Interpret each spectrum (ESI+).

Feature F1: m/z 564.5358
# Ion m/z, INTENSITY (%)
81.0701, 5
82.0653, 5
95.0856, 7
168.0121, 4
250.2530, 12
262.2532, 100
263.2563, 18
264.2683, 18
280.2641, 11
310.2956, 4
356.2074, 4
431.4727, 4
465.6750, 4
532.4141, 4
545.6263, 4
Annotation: Tentatively the lipid Cer 36:2;O2 (C36H69NO3, [M+H]+). Observed at 467 s.
Fragment ions: 81.0701 C6H9+; 82.0653 C5H8N+; 95.0856 C7H11+; 250.2530 C17H32N+; 262.2532 C18H32N+; 264.2683 C18H34N+; 280.2641 C18H34NO+

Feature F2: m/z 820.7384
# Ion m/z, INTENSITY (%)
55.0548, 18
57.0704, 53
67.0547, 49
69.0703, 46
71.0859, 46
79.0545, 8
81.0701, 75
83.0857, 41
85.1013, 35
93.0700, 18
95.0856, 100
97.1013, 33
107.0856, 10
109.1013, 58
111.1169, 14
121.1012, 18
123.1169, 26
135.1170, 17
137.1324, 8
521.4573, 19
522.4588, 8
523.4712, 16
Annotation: C51H98NO6+; most likely C51H94O6 as [M+NH4]+. No structure assigned. Observed at 452 s.
Fragment ions: 55.0548 C4H7+; 57.0704 C4H9+; 67.0547 C5H7+; 69.0703 C5H9+; 71.0859 C5H11+; 79.0545 C6H7+; 81.0701 C6H9+; 83.0857 C6H11+; 85.1013 C6H13+; 93.0700 C7H9+; 95.0856 C7H11+; 97.1013 C7H13+; 107.0856 C8H11+; 109.1013 C8H13+; 111.1169 C8H15+; 121.1012 C9H13+; 123.1169 C9H15+; 135.1170 C10H15+; 137.1324 C10H17+; 521.4573 C33H61O4+; 523.4712 C33H63O4+

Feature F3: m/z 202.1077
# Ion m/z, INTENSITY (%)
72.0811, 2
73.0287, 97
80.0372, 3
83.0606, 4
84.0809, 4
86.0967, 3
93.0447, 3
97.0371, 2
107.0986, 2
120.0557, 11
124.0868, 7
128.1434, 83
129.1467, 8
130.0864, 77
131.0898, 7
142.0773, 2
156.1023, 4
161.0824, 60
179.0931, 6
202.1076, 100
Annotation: The ion is C9H16NO4+. A better scan would help confirm this. Observed at 479 s.
Fragment ions: 73.0287 C3H5O2+; 130.0864 C6H12NO2+; 202.1076 precursor

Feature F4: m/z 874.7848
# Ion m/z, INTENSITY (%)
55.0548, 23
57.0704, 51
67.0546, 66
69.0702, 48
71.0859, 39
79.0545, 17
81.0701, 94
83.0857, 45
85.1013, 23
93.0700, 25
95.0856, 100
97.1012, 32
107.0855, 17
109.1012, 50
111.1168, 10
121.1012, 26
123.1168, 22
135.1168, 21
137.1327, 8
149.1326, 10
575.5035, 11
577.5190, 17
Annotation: Tentative composition C55H104NO6+. Observed at 444 s.
Fragment ions: 55.0548 C4H7+; 57.0704 C4H9+; 67.0546 C5H7+; 69.0702 C5H9+; 71.0859 C5H11+; 79.0545 C6H7+; 81.0701 C6H9+; 83.0857 C6H11+; 85.1013 C6H13+; 93.0700 C7H9+; 95.0856 C7H11+; 97.1012 C7H13+; 107.0855 C8H11+; 109.1012 C8H13+; 111.1168 C8H15+; 121.1012 C9H13+; 123.1168 C9H15+; 135.1168 C10H15+; 137.1327 C10H17+; 149.1326 C11H17+; 575.5035 C37H67O4+; 577.5190 C37H69O4+

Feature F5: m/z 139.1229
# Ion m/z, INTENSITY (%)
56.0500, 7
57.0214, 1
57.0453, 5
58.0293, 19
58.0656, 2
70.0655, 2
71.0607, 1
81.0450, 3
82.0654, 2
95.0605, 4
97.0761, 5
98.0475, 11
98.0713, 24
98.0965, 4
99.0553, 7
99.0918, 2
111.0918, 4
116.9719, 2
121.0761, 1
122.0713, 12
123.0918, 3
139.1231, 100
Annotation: Tentative composition C8H15N2+. The call may need more than this one scan. Observed at 443 s.

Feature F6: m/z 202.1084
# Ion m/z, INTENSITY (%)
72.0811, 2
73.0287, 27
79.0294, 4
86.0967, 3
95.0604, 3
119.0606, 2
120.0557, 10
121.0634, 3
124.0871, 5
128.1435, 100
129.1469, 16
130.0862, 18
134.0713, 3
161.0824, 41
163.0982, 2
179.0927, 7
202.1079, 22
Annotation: The ion is C10H12N5+. A better scan would help confirm this. Much of the strong signal is not assigned to this ion. Observed at 445 s.

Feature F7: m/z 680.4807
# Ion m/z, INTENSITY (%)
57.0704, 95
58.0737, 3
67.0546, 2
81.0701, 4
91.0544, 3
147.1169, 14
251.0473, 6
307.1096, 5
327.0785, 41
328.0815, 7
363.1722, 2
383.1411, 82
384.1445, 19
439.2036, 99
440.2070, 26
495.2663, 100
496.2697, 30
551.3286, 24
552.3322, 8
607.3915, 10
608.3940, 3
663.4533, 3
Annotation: C42H67NO4P+; most likely C42H63O4P as [M+NH4]+. No structure assigned. Likely class: Organic phosphoric acids and derivatives. Observed at 470 s.
Fragment ions: 57.0704 C4H9+; 147.1169 C11H15+; 251.0473 C12H12O4P+; 307.1096 C16H20O4P+; 327.0785 C18H16O4P+; 383.1411 C22H24O4P+; 439.2036 C26H32O4P+; 495.2663 C30H40O4P+; 551.3286 C34H48O4P+; 607.3915 C38H56O4P+
Candidates for C42H63O4P [M+NH4]+, with the chance of each: Tris(2,4-di-tert-butylphenyl)phosphate, CC(C)(C)c1ccc(OP(=O)(Oc2ccc(C(C)(C)C)cc2C(C)(C)C)Oc2ccc(C(C)(C)C)cc2C(C)(C)C)c(C(C)(C)C)c1 0.30; tris(3,5-ditert-butylphenyl) phosphate, CC(C)(C)c1cc(OP(=O)(Oc2cc(C(C)(C)C)cc(C(C)(C)C)c2)Oc2cc(C(C)(C)C)cc(C(C)(C)C)c2)cc(C(C)(C)C)c1 0.06; something else 0.64

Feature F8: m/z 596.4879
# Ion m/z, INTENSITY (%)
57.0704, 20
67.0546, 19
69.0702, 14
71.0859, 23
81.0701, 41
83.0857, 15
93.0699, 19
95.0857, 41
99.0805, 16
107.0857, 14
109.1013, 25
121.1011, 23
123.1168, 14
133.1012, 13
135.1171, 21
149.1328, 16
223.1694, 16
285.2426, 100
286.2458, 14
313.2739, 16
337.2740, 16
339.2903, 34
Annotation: Tentative composition C35H66NO6+. A better scan would help confirm this. Observed at 453 s.
Fragment ions: 57.0704 C4H9+; 67.0546 C5H7+; 69.0702 C5H9+; 71.0859 C5H11+; 81.0701 C6H9+; 83.0857 C6H11+; 93.0699 C7H9+; 95.0857 C7H11+; 99.0805 C6H11O+; 107.0857 C8H11+; 109.1013 C8H13+; 121.1011 C9H13+; 123.1168 C9H15+; 133.1012 C10H13+; 135.1171 C10H15+; 149.1328 C11H17+; 223.1694 C14H23O2+; 285.2426 C17H33O3+; 313.2739 C19H37O3+; 337.2740 C21H37O3+; 339.2903 C21H39O3+

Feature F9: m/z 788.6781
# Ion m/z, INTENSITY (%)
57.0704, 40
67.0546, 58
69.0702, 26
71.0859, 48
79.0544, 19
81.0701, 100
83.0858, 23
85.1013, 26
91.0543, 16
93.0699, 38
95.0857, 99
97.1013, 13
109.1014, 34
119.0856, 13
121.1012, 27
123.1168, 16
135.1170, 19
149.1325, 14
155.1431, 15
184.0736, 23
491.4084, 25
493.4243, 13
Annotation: C49H90NO6+; most likely C49H86O6 as [M+NH4]+. No structure assigned. Observed at 479 s.
Fragment ions: 57.0704 C4H9+; 67.0546 C5H7+; 69.0702 C5H9+; 71.0859 C5H11+; 79.0544 C6H7+; 81.0701 C6H9+; 83.0858 C6H11+; 85.1013 C6H13+; 91.0543 C7H7+; 93.0699 C7H9+; 95.0857 C7H11+; 97.1013 C7H13+; 109.1014 C8H13+; 119.0856 C9H11+; 121.1012 C9H13+; 123.1168 C9H15+; 135.1170 C10H15+; 149.1325 C11H17+; 155.1431 C10H19O+; 184.0736 C9H12O4+•; 493.4243 C31H57O4+

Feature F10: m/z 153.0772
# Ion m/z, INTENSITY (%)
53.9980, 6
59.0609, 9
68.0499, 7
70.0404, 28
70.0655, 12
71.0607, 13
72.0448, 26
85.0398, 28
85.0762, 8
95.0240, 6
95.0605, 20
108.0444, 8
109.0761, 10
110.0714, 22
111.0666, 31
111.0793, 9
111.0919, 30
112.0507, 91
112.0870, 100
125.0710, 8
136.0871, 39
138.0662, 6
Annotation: Tentative composition C6H9N4O+. Observed at 457 s.
Fragment ions: 53.9980 C2NO+; 59.0609 C2H7N2+; 68.0499 C4H6N+; 70.0655 C4H8N+; 71.0607 C3H7N2+; 72.0448 C3H6NO+; 85.0398 C3H5N2O+; 85.0762 C4H9N2+; 95.0240 C4H3N2O+; 95.0605 C5H7N2+; 110.0714 C5H8N3+; 111.0666 C4H7N4+; 112.0507 C4H6N3O+

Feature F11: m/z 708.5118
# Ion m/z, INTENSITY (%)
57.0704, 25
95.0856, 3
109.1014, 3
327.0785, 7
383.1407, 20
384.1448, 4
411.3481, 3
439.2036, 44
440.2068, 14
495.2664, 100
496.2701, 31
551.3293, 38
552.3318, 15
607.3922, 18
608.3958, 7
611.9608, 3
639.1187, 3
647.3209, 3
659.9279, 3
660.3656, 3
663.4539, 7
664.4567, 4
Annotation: By mass alone: 57.0704 C4H9+. Formula candidates: C44H71NO4P+, score 0.10. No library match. Observed at 471 s.

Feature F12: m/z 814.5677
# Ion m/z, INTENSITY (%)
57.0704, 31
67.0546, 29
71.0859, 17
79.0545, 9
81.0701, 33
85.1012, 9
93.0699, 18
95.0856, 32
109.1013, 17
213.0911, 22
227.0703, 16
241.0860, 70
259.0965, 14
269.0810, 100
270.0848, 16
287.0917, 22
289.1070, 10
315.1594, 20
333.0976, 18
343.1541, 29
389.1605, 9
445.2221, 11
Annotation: By mass alone: 109.1013 C8H13+, 95.0856 C7H11+, 93.0699 C7H9+, 85.1012 C6H13+, 81.0701 C6H9+, 79.0545 C6H7+, 71.0859 C5H11+, 67.0546 C5H7+, 57.0704 C4H9+. No confident formula. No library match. Observed at 447 s.

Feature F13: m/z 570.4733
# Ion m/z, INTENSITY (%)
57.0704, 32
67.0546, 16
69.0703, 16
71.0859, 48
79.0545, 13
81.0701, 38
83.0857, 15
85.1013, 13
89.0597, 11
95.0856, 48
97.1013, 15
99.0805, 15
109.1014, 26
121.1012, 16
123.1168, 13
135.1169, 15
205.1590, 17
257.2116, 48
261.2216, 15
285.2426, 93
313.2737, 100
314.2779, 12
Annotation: Tentative composition C33H64NO6+. Observed at 451 s.
Fragment ions: 57.0704 C4H9+; 67.0546 C5H7+; 69.0703 C5H9+; 71.0859 C5H11+; 79.0545 C6H7+; 81.0701 C6H9+; 83.0857 C6H11+; 85.1013 C6H13+; 95.0856 C7H11+; 97.1013 C7H13+; 99.0805 C6H11O+; 109.1014 C8H13+; 121.1012 C9H13+; 123.1168 C9H15+; 135.1169 C10H15+; 205.1590 C14H21O+; 257.2116 C15H29O3+; 261.2216 C18H29O+; 285.2426 C17H33O3+; 313.2737 C19H37O3+

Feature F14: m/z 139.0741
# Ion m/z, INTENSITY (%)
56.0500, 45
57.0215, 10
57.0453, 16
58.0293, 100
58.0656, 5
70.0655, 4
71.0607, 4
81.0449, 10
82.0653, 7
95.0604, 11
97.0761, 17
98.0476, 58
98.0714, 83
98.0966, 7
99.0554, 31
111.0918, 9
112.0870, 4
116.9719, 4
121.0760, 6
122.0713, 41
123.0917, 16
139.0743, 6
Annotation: By mass alone: 122.0713 C6H8N3+, 99.0554 C4H7N2O+, 98.0714 C4H8N3+, 97.0761 C5H9N2+, 95.0604 C5H7N2+, 82.0653 C5H8N+, 81.0449 C4H5N2+, 58.0656 C3H8N+. No confident formula. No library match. Observed at 470 s.

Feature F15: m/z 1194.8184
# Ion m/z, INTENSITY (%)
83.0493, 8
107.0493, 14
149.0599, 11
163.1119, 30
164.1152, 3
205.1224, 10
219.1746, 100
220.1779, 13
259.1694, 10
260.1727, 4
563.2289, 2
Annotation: [M+NH4]+ of C73H108O12; a weak lead is Antioxidant 1010, CC(C)(C)c1cc(CCC(=O)OCC(COC(=O)CCc2cc(C(C)(C)C)c(O)c(C(C)(C)C)c2)(COC(=O)CCc2cc(C(C)(C)C)c(O)c(C(C)(C)C)c2)COC(=O)CCc2cc(C(C)(C)C)c(O)c(C(C)(C)C)c2)cc(C(C)(C)C)c1O or something close to it. Observed at 474 s.
Fragment ions: 83.0493 C5H7O+; 107.0493 C7H7O+; 149.0599 C9H9O2+; 163.1119 C11H15O+; 205.1224 C13H17O2+; 219.1746 C15H23O+; 259.1694 C17H23O2+
Candidates for C73H108O12 [M+NH4]+, with the chance of each: Antioxidant 1010, CC(C)(C)c1cc(CCC(=O)OCC(COC(=O)CCc2cc(C(C)(C)C)c(O)c(C(C)(C)C)c2)(COC(=O)CCc2cc(C(C)(C)C)c(O)c(C(C)(C)C)c2)COC(=O)CCc2cc(C(C)(C)C)c(O)c(C(C)(C)C)c2)cc(C(C)(C)C)c1O 0.46; something else 0.54

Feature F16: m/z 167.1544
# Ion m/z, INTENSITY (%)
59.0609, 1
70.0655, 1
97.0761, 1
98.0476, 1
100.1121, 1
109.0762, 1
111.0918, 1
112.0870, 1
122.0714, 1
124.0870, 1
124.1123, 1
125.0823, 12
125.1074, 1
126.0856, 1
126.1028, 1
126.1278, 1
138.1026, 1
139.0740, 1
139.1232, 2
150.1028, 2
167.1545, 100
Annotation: Tentative composition C10H19N2+. Another ion of the same compound would help confirm this. Observed at 460 s.

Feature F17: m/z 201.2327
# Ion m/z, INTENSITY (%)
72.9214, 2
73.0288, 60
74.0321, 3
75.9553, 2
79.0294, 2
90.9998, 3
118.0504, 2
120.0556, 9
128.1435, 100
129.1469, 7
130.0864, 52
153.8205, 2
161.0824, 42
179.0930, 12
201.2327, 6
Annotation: Tentative composition C12H29N2+. The call may need more than this one scan. Much of the strong signal is not assigned to this ion. Observed at 479 s.

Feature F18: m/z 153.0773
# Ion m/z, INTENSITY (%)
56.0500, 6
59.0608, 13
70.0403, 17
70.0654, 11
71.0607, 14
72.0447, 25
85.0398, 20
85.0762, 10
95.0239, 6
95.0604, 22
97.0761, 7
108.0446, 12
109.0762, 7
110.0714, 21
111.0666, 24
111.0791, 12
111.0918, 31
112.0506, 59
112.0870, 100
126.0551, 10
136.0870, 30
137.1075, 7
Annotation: Tentative composition C6H9N4O+. Observed at 478 s.
Fragment ions: 56.0500 C3H6N+; 59.0608 C2H7N2+; 70.0654 C4H8N+; 71.0607 C3H7N2+; 72.0447 C3H6NO+; 85.0398 C3H5N2O+; 85.0762 C4H9N2+; 95.0239 C4H3N2O+; 95.0604 C5H7N2+; 97.0761 C5H9N2+; 110.0714 C5H8N3+; 111.0666 C4H7N4+; 112.0506 C4H6N3O+

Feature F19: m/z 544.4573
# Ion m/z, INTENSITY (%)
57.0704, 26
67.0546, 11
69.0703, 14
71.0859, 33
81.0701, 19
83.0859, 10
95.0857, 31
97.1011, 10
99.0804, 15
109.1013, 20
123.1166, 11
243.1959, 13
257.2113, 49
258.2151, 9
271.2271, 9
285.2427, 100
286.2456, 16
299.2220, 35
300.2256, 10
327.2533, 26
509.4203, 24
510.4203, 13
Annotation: Tentative composition C31H62NO6+. Observed at 443 s.
Fragment ions: 57.0704 C4H9+; 67.0546 C5H7+; 69.0703 C5H9+; 71.0859 C5H11+; 81.0701 C6H9+; 83.0859 C6H11+; 95.0857 C7H11+; 97.1011 C7H13+; 99.0804 C6H11O+; 109.1013 C8H13+; 123.1166 C9H15+; 243.1959 C14H27O3+; 257.2113 C15H29O3+; 271.2271 C16H31O3+; 285.2427 C17H33O3+; 299.2220 C17H31O4+; 327.2533 C19H35O4+; 509.4203 C31H57O5+

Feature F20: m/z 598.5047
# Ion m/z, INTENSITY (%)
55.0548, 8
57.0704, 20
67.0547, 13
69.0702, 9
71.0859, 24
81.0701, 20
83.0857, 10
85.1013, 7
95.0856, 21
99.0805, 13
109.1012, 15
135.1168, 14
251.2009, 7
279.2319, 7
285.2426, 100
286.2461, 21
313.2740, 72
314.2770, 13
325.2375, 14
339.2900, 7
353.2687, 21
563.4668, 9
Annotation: Tentative composition C35H68NO6+. Observed at 463 s.
Fragment ions: 55.0548 C4H7+; 57.0704 C4H9+; 67.0547 C5H7+; 69.0702 C5H9+; 71.0859 C5H11+; 81.0701 C6H9+; 83.0857 C6H11+; 85.1013 C6H13+; 95.0856 C7H11+; 99.0805 C6H11O+; 109.1012 C8H13+; 135.1168 C10H15+; 251.2009 C16H27O2+; 279.2319 C18H31O2+; 285.2426 C17H33O3+; 313.2740 C19H37O3+; 325.2375 C19H33O4+; 339.2900 C21H39O3+; 353.2687 C21H37O4+; 563.4668 C35H63O5+

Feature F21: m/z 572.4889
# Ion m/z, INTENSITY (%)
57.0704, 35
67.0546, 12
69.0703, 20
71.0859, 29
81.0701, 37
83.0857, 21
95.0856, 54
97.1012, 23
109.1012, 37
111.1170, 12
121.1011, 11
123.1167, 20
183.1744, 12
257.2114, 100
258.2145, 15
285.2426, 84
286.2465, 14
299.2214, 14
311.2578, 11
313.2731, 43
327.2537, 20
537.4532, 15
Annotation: Tentative composition C33H66NO6+. Observed at 462 s.
Fragment ions: 57.0704 C4H9+; 67.0546 C5H7+; 69.0703 C5H9+; 71.0859 C5H11+; 81.0701 C6H9+; 83.0857 C6H11+; 95.0856 C7H11+; 97.1012 C7H13+; 109.1012 C8H13+; 111.1170 C8H15+; 121.1011 C9H13+; 123.1167 C9H15+; 183.1744 C12H23O+; 257.2114 C15H29O3+; 285.2426 C17H33O3+; 299.2214 C17H31O4+; 311.2578 C19H35O3+; 313.2731 C19H37O3+; 327.2537 C19H35O4+; 537.4532 C33H61O5+

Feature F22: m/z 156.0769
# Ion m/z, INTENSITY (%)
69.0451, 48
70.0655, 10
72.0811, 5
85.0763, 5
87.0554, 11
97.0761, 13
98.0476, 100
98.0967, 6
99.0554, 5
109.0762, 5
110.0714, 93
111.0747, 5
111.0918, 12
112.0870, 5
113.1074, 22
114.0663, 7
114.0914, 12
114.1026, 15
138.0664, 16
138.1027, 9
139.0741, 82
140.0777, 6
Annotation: [M+H]+ of C6H9N3O2, probably histidine, NC(Cc1c[nH]cn1)C(=O)O. Observed at 475 s.
Fragment ions: 69.0451 C3H5N2+; 70.0655 C4H8N+; 72.0811 C4H10N+; 85.0763 C4H9N2+; 87.0554 C3H7N2O+; 97.0761 C5H9N2+; 99.0554 C4H7N2O+; 110.0714 C5H8N3+ histidine immonium; 112.0870 C5H10N3+; 114.0663 C4H8N3O+; 138.0664 C6H8N3O+; 139.0741 C6H9N3O+•
Candidates for C6H9N3O2 [M+H]+, with the chance of each: histidine, NC(Cc1c[nH]cn1)C(=O)O 0.76; something else 0.24

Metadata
Organism: Homo sapiens
Mass spectrometer: Q Exactive
Sample: material: human milk
